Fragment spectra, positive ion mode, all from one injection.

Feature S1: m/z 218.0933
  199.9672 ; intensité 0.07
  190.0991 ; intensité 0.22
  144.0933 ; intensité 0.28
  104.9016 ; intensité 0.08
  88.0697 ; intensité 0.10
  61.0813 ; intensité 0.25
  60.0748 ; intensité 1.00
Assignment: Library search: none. No confident formula. Losses from the precursor: CO to 190.0991, C2H2O3 to 144.0933. Elutes at 6.7 min. Collision energy 57.

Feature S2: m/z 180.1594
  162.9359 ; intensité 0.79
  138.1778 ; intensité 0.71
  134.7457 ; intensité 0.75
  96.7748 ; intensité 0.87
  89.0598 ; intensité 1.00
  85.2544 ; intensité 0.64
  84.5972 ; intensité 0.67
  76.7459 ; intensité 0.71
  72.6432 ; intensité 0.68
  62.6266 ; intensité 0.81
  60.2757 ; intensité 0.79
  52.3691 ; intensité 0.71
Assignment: Tentative composition C8H22NO3+. Some main peaks are unassigned, so the spectrum may be mixed. Elutes at 6.6 min. Collision energy 57.

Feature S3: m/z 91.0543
  91.0543 ; intensité 1.00 [precursor]
  74.0920 ; intensité 0.10
  65.0386 ; intensité 0.31 [C5H5+ (loss of C2H2)]
Assignment: The ion is C7H7+. Possibly formed in the source. (p = 0.96). Elutes at 6.6 min. Collision energy 57.

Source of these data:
MS platform: Thermo Q Exactive HF hybrid Orbitrap
This injection: run type: blank
Dataset: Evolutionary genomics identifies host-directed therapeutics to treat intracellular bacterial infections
